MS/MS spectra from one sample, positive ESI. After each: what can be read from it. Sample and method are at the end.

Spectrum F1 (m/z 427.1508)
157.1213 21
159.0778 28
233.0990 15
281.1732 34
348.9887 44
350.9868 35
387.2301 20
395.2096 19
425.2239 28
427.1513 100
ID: Best ion formula, uncertain: C22H28KO6+. Another ion of the same compound would help confirm this. Some main peaks are unassigned, so the spectrum may be mixed. It comes off at 217 s.

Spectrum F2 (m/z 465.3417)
99.0803 7 C6H11O+
101.0951 12 C6H13O+
115.0761 14 C6H11O2+
157.1227 100 C9H17O2+
158.1261 18
215.1626 20 C12H23O3+
233.1760 12 C12H25O4+
251.1853 9 C12H27O5+
349.1679 8
465.3393 16 precursor
ID: Best ion formula, uncertain: C24H49O8+. It comes off at 230 s.

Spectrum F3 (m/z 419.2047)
190.0593 28 C9H11NaO3+•
219.0636 7
235.1311 48 C12H20NaO3+ (C9H12O4 lost)
236.1329 9
273.1128 7
387.1764 10 C20H28NaO6+ (CH4O lost)
401.1917 11 C21H30NaO6+ (H2O lost)
417.1821 5
417.2425 13
419.2036 100 precursor
ID: Best ion formula, uncertain: C21H32NaO7+. Another ion of the same compound would help confirm this. It comes off at 179 s.

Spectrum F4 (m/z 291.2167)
95.0851 8 C7H11+ (C8H20O5 lost)
115.0780 15
117.0911 9 C6H13O2+ (C9H18O3 lost)
155.1104 8
157.1222 100 C9H17O2+ (C6H14O3 lost)
158.1269 9
173.0604 9
211.1129 11
213.1312 24
291.2134 32 precursor
ID: Likely formula C15H30O5 ([M+H]+, ion C15H31O5+). This scan alone may not settle the call. It comes off at 186 s.
Structure candidates for C15H30O5 [M+H]+, most likely first: C=CCOCC(C)OCC(C)OCC(C)OCC(C)O (30%); C=CCOCC(CC)(CO)COCC(CC)(CO)CO (9%); 2-[2-[2-(2-prop-2-enoxypropoxy)propoxy]propoxy]propan-1-ol, C=CCOC(C)COC(C)COC(C)COC(C)CO (5%); none of these (56%)

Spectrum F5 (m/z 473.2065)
135.0798 36 C9H11O+
136.0817 7
173.0966 16 C12H13O+
191.1065 81 C12H15O2+
192.1073 9
229.0796 24
309.2086 14
323.1619 23
437.2285 11 C25H34NaO5+ (HCl lost)
473.2062 100 precursor
ID: Likely formula C25H35ClO5 ([M+Na]+, ion C25H35ClNaO5+). Class: Benzene and substituted derivatives. It comes off at 345 s.
Structure candidates for C25H35ClO5 [M+Na]+, most likely first: CCCCOCC(O)COc1ccc(C(C)(C)c2ccc(OCC(O)CCl)cc2)cc1 (43%); none of these (57%)

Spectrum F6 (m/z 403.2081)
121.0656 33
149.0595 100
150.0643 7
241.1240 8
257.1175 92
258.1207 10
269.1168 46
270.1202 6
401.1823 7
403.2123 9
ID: Low-mass fragments fit 121.0656 C8H9O+. No confident formula. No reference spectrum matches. It comes off at 215 s.

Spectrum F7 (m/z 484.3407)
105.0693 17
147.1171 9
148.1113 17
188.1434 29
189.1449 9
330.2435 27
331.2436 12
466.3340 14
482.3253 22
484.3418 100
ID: Low-mass fragments fit 148.1113 C10H14N+, 147.1171 C11H15+, 105.0693 C8H9+. No confident formula. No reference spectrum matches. It comes off at 193 s.

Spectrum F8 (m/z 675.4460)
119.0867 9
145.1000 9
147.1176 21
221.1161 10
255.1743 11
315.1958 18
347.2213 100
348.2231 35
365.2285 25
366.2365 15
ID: Low-mass fragments fit 147.1176 C11H15+. No confident formula. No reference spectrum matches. It comes off at 298 s.

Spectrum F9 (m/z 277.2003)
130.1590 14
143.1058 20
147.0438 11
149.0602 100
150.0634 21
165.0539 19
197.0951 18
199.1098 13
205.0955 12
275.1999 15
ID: Low-mass fragments fit 130.1590 C8H20N+. No confident formula. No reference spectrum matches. It comes off at 178 s.

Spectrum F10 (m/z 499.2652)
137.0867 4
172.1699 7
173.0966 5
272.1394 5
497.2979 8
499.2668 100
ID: The ion is C27H40NaO7+. Another ion of the same compound would help confirm this. It comes off at 219 s.

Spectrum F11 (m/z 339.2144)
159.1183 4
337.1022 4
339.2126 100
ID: Best ion formula, uncertain: C17H32NaO5+. Another ion of the same compound would help confirm this. It comes off at 311 s.

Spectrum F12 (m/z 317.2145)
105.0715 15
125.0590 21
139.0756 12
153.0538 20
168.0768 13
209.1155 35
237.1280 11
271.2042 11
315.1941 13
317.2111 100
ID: No confident formula. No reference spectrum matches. It comes off at 205 s.

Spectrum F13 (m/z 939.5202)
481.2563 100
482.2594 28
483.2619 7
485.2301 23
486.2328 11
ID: Best ion formula, uncertain: C54H76NaO12+. Another ion of the same compound would help confirm this. It comes off at 347 s.

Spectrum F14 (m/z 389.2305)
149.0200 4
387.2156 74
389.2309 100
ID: Best ion formula, uncertain: C21H34NaO5+. It comes off at 205 s.

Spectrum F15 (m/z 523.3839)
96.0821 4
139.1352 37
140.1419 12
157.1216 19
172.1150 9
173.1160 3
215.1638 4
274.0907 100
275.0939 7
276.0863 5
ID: The ion is C27H55O9+. Another ion of the same compound would help confirm this. Some main peaks are unassigned, so the spectrum may be mixed. It comes off at 256 s.

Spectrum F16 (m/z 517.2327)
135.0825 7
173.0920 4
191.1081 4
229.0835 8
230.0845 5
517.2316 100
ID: The ion is C27H39ClNaO6+. Another ion of the same compound would help confirm this. It comes off at 323 s.

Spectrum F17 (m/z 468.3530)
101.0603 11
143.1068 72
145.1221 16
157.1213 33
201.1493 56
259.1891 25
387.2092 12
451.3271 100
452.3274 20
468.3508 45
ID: Losses from the precursor: NH3 to 451.3271. Candidate ion formulas, none certain: C23H50NO8+ 0.85. Top candidate: [M+NH4]+ of C23H46O8. Assuming C23H50NO8+: main product ions: 451.3271 C23H47O8+, 201.1493 C11H21O3+, 157.1213 C9H17O2+, 145.1221 C8H17O2+, 143.1068 C8H15O2+, 101.0603 C5H9O2+. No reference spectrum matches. It comes off at 208 s.

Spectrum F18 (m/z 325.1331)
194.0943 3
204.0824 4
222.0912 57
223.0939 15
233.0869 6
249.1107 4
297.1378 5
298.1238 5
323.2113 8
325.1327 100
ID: Candidate ion formulas, none certain: C14H21N4O3S+ 0.16. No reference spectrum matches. It comes off at 234 s.

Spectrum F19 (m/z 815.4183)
190.0603 23 C9H11NaO3+•
235.1310 31 C12H20NaO3+
236.1335 4
245.0791 3
387.1772 3
419.2052 100
420.2082 22
421.2100 4
ID: Likely formula C21H32O7 ([2M+Na]+, ion C42H64NaO14+). Another ion of the same compound would help confirm this. It comes off at 180 s.

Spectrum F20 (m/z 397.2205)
153.0551 26 C8H9O3+
155.0693 27 C8H11O3+
168.0776 68 C9H12O3+•
169.0479 17
183.0656 100 C9H11O4+
184.0737 23 C9H12O4+•
347.1837 59 C20H27O5+ (CH6O2 lost)
379.2114 66 C21H31O6+ (H2O lost)
395.2076 13
397.2163 15
ID: Best ion formula, uncertain: C21H33O7+. This scan alone may not settle the call. It comes off at 175 s.

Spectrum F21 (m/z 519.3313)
107.0497 12 C7H7O+
135.0804 95 C9H11O+
136.0839 12
173.0968 20 C12H13O+
209.1162 100 C12H17O3+
210.1197 20
251.1647 65 C15H23O3+
252.1667 11
309.2055 27 C18H29O4+
477.2771 12
ID: Best ion formula, uncertain: C30H47O7+. It comes off at 352 s.

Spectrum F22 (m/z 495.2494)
135.0808 100 C9H11O+
136.0826 10
173.0961 14 C12H13O+
211.1109 13
227.0829 79 C12H16ClO2+
228.0873 21
229.0807 26
239.1044 13 C10H20ClO4+
359.1414 16
481.2344 30 C26H38ClO6+ (CH2 lost)
ID: Likely formula C27H39ClO6 ([M+H]+, ion C27H40ClO6+). Class: Benzene and substituted derivatives. It comes off at 323 s.
Structure candidates for C27H39ClO6 [M+H]+, most likely first: CCCCOCCOCC(O)COc1ccc(C(C)(C)c2ccc(OCC(O)CCl)cc2)cc1 (in silico) (22%); none of these (78%)

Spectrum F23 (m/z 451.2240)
107.0492 14 C7H7O+
135.0806 74 C9H11O+
136.0830 8
209.1198 6
227.0838 100 C12H16ClO2+
228.0859 13
229.0799 38
230.0822 7
265.1781 12 C16H25O3+ (C9H11ClO2 lost)
449.2864 36
ID: [M+H]+ of C25H35ClO5; a weak lead is CCCCOCC(O)COc1ccc(C(C)(C)c2ccc(OCC(O)CCl)cc2)cc1 or something close to it. Class: Benzene and substituted derivatives. Another ion of the same compound would help confirm this. It comes off at 345 s.

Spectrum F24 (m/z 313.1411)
91.0541 18 C7H7+
92.0586 4
121.0288 3
149.0234 100 C8H5O3+ (C11H16O lost)
150.0263 8
205.0872 12 C12H13O3+ (C7H8O lost)
ID: Likely Benzyl butyl phthalate, CCCCOC(=O)c1ccccc1C(=O)OCc1ccccc1 or a close isomer (C19H20O4, [M+H]+). Class: Benzene and substituted derivatives. It comes off at 367 s.
Structure candidates for C19H20O4 [M+H]+, most likely first: Benzyl butyl phthalate, CCCCOC(=O)c1ccccc1C(=O)OCc1ccccc1 (88%); none of these (12%)

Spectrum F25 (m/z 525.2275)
135.0782 12
147.0437 12 C9H7O2+
149.0592 80 C9H9O2+
165.0528 10
195.1162 10 C15H15+
213.1283 9 C15H17O+
257.1156 20 C16H17O3+
269.1176 100 C17H17O3+
270.1203 14
389.1740 12 C25H25O4+ (C8H8O2 lost)
ID: Likely formula C33H32O6 ([M+H]+, ion C33H33O6+). Class: Benzene and substituted derivatives. It comes off at 357 s.

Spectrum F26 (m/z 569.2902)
107.0493 19 C7H7O+
121.0627 8
133.0651 10 C9H9O+
135.0811 100 C9H11O+
136.0846 11
161.0955 6 C11H13O+
173.0971 10 C12H13O+
285.1477 16 C18H21O3+
325.1797 21 C21H25O3+
569.2898 69 precursor
ID: [M+H]+ of C36H40O6; a weak lead is CC(C)(c1ccc(O)cc1)c1ccc(OCC(O)COc2ccc(C(C)(C)c3ccc(OCC4CO4)cc3)cc2)cc1 or something close to it. Class: Benzene and substituted derivatives. It comes off at 355 s.
Structure candidates for C36H40O6 [M+H]+, most likely first: CC1(C)c2ccc(cc2)OCC(O)COc2ccc(cc2)C(C)(C)c2ccc(cc2)OCC(O)COc2ccc1cc2 (30%); CC(C)(c1ccc(O)cc1)c1ccc(OCC(O)COc2ccc(C(C)(C)c3ccc(OCC4CO4)cc3)cc2)cc1 (25%); none of these (45%)

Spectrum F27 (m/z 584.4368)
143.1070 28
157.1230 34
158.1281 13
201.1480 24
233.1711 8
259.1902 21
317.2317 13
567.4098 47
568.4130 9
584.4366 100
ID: Losses from the precursor: NH3 to 567.4098. Low-mass fragments fit 157.1230 C9H17O2+, 143.1070 C8H15O2+. No confident formula. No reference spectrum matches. It comes off at 248 s.

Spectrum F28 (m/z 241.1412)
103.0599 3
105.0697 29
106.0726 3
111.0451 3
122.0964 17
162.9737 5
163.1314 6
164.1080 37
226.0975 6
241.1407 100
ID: Low-mass fragments fit 164.1080 C10H14NO+, 122.0964 C8H12N+. No confident formula. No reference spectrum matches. It comes off at 170 s.

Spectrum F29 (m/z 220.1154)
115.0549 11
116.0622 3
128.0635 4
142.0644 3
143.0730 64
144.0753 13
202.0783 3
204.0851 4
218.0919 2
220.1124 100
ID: Candidate ion formulas, none certain: C13H18NS+ 0.86. Top candidate: [M+H]+ of C13H17NS. Assuming C13H18NS+: fragment formulas: 204.0851 C12H14NS+, 142.0644 C10H8N+, 115.0549 C9H7+. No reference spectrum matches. It comes off at 334 s.

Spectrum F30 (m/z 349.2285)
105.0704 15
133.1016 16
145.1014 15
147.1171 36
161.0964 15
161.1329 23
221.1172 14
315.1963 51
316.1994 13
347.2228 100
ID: Low-mass fragments fit 161.1329 C12H17+, 147.1171 C11H15+, 145.1014 C11H13+, 133.1016 C10H13+, 105.0704 C8H9+. No confident formula. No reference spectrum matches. It comes off at 197 s.

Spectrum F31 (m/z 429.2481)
155.0697 52 C8H11O3+
169.0831 17
183.0644 100 C9H11O4+
184.0719 22 C9H12O4+•
185.0789 18
197.0805 19 C10H13O4+
347.1841 32 C20H27O5+ (C2H10O3 lost)
379.2111 34 C21H31O6+ (CH6O2 lost)
411.2369 90 C22H35O7+ (H2O lost)
412.2408 22
ID: Likely formula C22H36O8 ([M+H]+, ion C22H37O8+). It comes off at 168 s.

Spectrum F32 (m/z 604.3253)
107.0479 16
135.0803 100 C9H11O+ from *C(C)(C)c1ccc(O)cc1
136.0830 19
209.1177 32 C12H17O3+ from *C(C)(C)c1ccc(OCC(O)CO)cc1
358.1434 7 C23H20NO3+
419.2217 6 C27H31O4+ (C9H15NO3 lost)
493.2556 26 C30H37O6+ (C6H9NO lost)
494.2534 7 C29H36NO6+ (C7H10O lost)
604.3280 13 precursor
ID: Likely CC(C)(c1ccc(O)cc1)c1ccc(OCC(O)COc2ccc(C(C)(C)c3ccc(OCC(O)CO)cc3)cc2)cc1 (C36H42O7, [M+NH4]+). Class: Benzene and substituted derivatives. It comes off at 276 s.
Structure candidates for C36H42O7 [M+NH4]+, most likely first: CC(C)(c1ccc(O)cc1)c1ccc(OCC(O)COc2ccc(C(C)(C)c3ccc(OCC(O)CO)cc3)cc2)cc1 (74%); CC(C)(c1ccc(OCC(O)CO)cc1)c1ccc(Oc2ccc(C(C)(C)c3ccc(OCC(O)CO)cc3)cc2)cc1 (4%); none of these (22%)

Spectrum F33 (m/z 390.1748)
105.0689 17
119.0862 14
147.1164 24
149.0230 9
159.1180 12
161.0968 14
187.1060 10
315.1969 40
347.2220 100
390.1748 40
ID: Low-mass fragments fit 147.1164 C11H15+, 119.0862 C9H11+. No confident formula. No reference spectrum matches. It comes off at 249 s.

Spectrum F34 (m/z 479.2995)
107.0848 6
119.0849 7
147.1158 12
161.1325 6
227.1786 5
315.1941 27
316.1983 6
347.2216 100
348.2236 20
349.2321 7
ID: Low-mass fragments fit 161.1325 C12H17+, 119.0849 C9H11+, 107.0848 C8H11+. No confident formula. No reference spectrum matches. It comes off at 236 s.

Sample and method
Species: Cyanobacteria
Acquired on: maXis
Data set: Cyanobacteria Plate 32 33 34
